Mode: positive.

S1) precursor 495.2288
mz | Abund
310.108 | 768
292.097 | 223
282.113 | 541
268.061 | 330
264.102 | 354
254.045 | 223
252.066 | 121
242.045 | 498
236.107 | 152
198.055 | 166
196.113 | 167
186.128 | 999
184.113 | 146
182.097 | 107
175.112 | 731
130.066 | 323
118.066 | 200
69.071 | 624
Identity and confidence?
Small ions: 130.066 C9H8N+, 118.066 C8H8N+. No confident formula. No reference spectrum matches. Eluted at 41.5 min.

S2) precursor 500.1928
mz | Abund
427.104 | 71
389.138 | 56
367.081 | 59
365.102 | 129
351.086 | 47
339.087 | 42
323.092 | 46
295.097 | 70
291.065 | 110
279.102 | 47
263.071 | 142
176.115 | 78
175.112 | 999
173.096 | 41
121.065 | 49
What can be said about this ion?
No confident formula. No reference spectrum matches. Eluted at 41.5 min.

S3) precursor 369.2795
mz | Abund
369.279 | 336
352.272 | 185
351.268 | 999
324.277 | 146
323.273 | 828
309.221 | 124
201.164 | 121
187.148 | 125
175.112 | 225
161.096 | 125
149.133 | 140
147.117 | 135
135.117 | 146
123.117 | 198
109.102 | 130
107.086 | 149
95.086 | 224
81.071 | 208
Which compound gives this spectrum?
Small ions: 149.133 C11H17+, 147.117 C11H15+, 135.117 C10H15+, 123.117 C9H15+, 109.102 C8H13+, 107.086 C8H11+, 95.086 C7H11+. No confident formula. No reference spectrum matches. Eluted at 41.5 min.

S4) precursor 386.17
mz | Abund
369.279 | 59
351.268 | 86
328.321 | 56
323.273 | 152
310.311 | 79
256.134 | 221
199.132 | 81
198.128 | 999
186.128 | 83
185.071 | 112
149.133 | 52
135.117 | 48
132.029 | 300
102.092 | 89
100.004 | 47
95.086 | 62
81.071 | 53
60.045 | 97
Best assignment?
Small ions: 149.133 C11H17+, 102.092 C5H12NO+, 95.086 C7H11+. No confident formula. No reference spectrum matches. Eluted at 41.5 min.

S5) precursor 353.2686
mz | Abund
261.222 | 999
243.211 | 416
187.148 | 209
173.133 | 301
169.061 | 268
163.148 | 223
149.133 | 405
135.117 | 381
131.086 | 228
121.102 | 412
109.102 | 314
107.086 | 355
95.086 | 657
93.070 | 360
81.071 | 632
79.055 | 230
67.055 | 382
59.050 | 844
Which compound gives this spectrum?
Small ions: 163.148 C12H19+, 149.133 C11H17+, 135.117 C10H15+, 131.086 C10H11+, 121.102 C9H13+, 109.102 C8H13+, 107.086 C8H11+, 95.086 C7H11+, 93.070 C7H9+. No confident formula. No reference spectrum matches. Eluted at 41.5 min.

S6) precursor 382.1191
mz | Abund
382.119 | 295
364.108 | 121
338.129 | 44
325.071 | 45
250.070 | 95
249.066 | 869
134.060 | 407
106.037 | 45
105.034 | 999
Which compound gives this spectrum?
No confident formula. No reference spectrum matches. Eluted at 41.5 min.

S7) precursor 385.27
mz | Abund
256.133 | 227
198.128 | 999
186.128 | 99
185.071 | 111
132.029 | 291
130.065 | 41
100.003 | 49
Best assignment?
No confident formula. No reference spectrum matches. Eluted at 41.5 min.

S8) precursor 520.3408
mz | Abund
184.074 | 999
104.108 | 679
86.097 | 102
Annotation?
Small ions: 104.108 C5H14NO+. No confident formula. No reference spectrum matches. Eluted at 41.5 min.

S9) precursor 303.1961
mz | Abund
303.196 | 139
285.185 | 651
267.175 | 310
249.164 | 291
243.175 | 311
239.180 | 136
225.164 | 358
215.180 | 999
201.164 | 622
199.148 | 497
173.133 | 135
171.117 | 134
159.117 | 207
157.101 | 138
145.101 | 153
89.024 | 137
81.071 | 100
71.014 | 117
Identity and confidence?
Small ions: 173.133 C13H17+, 171.117 C13H15+, 159.117 C12H15+, 157.101 C12H13+, 145.101 C11H13+, 89.024 C3H5O3+. No confident formula. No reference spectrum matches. Eluted at 41.6 min.

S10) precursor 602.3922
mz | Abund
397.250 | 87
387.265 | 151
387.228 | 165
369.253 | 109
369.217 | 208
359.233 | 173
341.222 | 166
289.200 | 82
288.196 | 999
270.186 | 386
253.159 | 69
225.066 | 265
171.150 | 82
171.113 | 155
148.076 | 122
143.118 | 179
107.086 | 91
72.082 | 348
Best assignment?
Small ions: 171.150 C9H19N2O+, 171.113 C8H15N2O2+, 148.076 C9H10NO+, 143.118 C7H15N2O+, 107.086 C8H11+. No confident formula. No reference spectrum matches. Eluted at 41.6 min.

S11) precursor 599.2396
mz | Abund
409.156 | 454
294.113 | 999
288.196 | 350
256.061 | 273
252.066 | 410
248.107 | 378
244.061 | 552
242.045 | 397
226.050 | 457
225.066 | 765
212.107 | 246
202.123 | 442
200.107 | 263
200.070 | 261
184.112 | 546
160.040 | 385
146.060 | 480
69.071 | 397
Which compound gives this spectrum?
No confident formula. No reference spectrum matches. Eluted at 41.6 min.

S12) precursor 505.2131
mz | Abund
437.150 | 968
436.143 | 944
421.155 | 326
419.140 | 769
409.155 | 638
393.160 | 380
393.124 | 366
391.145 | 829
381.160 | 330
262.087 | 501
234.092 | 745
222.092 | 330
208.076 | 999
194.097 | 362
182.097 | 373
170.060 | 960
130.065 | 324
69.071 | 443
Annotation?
Small ions: 130.065 C9H8N+. No confident formula. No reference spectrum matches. Eluted at 41.6 min.

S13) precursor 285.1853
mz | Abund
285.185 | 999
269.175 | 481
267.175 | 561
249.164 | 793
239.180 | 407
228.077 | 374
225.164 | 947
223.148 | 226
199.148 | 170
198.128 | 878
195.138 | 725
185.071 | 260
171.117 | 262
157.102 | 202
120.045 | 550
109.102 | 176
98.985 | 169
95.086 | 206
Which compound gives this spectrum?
Small ions: 171.117 C13H15+, 157.102 C12H13+, 109.102 C8H13+, 95.086 C7H11+. No confident formula. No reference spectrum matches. Eluted at 41.6 min.

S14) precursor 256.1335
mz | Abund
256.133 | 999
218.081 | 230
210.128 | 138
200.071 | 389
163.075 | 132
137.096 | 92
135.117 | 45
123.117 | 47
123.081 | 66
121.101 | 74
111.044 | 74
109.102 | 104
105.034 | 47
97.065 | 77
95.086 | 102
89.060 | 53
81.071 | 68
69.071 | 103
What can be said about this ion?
Small ions: 137.096 C9H13O+, 135.117 C10H15+, 123.117 C9H15+, 123.081 C8H11O+, 121.101 C9H13+, 111.044 C6H7O2+, 109.102 C8H13+, 97.065 C6H9O+, 95.086 C7H11+. No confident formula. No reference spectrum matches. Eluted at 41.6 min.

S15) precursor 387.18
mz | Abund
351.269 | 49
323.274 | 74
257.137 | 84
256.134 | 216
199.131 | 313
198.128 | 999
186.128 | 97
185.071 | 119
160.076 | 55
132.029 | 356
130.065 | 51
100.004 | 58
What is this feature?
Small ions: 130.065 C9H8N+, 100.004 C3H2NO3+. No confident formula. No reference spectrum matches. Eluted at 41.6 min.

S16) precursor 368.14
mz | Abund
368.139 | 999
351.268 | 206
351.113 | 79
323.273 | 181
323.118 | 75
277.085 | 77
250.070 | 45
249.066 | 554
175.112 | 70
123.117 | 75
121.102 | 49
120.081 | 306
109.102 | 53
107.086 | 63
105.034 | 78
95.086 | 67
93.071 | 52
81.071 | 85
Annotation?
Small ions: 123.117 C9H15+, 121.102 C9H13+, 120.081 C8H10N+, 109.102 C8H13+, 107.086 C8H11+, 95.086 C7H11+, 93.071 C7H9+. No confident formula. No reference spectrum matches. Eluted at 41.6 min.

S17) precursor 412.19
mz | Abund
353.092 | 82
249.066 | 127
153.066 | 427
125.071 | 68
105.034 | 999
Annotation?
Small ions: 153.066 C7H9N2O2+, 125.071 C6H9N2O+. No confident formula. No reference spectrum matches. Eluted at 41.7 min.

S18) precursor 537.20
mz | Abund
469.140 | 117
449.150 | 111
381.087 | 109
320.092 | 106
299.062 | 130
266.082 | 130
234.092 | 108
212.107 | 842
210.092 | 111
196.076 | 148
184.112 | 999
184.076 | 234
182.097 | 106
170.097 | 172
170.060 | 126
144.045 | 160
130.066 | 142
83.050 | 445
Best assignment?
Small ions: 170.097 C12H12N+, 130.066 C9H8N+. No confident formula. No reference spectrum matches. Eluted at 41.7 min.

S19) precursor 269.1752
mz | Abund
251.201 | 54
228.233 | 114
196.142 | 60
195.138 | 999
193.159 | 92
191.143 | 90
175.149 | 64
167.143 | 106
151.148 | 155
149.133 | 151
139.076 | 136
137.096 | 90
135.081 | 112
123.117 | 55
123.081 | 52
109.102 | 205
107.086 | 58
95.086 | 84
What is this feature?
Small ions: 167.143 C11H19O+, 151.148 C11H19+, 149.133 C11H17+, 139.076 C8H11O2+, 137.096 C9H13O+, 135.081 C9H11O+, 123.117 C9H15+, 123.081 C8H11O+, 109.102 C8H13+, 107.086 C8H11+. No confident formula. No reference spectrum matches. Eluted at 41.7 min.

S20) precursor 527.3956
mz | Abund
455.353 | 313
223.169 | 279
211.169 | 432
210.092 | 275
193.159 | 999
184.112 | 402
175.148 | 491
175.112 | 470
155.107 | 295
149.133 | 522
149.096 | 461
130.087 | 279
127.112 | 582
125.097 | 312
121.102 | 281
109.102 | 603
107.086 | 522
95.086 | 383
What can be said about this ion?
Small ions: 155.107 C9H15O2+, 149.133 C11H17+, 149.096 C10H13O+, 130.087 C6H12NO2+, 127.112 C8H15O+, 125.097 C8H13O+, 121.102 C9H13+, 109.102 C8H13+, 107.086 C8H11+, 95.086 C7H11+. No confident formula. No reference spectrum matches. Eluted at 41.7 min.

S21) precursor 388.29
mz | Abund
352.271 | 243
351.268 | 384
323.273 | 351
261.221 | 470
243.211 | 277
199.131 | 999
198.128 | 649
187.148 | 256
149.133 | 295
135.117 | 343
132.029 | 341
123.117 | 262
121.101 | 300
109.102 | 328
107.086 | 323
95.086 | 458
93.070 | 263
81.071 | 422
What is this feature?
Small ions: 149.133 C11H17+, 135.117 C10H15+, 123.117 C9H15+, 121.101 C9H13+, 109.102 C8H13+, 107.086 C8H11+, 95.086 C7H11+, 93.070 C7H9+. No confident formula. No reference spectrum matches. Eluted at 41.7 min.

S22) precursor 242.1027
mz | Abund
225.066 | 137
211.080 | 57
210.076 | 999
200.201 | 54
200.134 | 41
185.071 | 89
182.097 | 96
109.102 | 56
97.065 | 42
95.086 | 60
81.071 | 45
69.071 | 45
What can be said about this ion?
Small ions: 109.102 C8H13+, 95.086 C7H11+. No confident formula. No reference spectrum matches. Eluted at 41.8 min.

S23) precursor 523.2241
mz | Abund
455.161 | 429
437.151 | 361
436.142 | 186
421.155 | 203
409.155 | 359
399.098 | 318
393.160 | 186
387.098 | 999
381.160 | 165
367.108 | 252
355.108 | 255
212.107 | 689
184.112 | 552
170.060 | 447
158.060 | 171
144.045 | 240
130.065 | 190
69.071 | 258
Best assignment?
Small ions: 130.065 C9H8N+. No confident formula. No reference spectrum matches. Eluted at 41.8 min.

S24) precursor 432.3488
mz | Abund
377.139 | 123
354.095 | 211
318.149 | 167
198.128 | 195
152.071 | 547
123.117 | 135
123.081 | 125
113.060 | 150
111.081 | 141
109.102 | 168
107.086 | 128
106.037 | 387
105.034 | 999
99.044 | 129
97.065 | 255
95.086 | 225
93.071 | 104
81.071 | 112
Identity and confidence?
Small ions: 152.071 C8H10NO2+, 123.117 C9H15+, 123.081 C8H11O+, 113.060 C6H9O2+, 111.081 C7H11O+, 109.102 C8H13+, 107.086 C8H11+, 99.044 C5H7O2+, 97.065 C6H9O+, 95.086 C7H11+, 93.071 C7H9+. No confident formula. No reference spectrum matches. Eluted at 41.8 min.

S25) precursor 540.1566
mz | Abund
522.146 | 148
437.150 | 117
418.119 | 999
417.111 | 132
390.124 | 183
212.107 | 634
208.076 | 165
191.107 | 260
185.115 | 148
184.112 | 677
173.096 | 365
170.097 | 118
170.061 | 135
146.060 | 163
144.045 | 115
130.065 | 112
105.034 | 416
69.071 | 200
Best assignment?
Small ions: 170.097 C12H12N+, 130.065 C9H8N+. No confident formula. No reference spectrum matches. Eluted at 41.8 min.

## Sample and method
Source: Aspergillus terreus
Mass spectrometer: Q Exactive
Project: FAC-MS A terreus
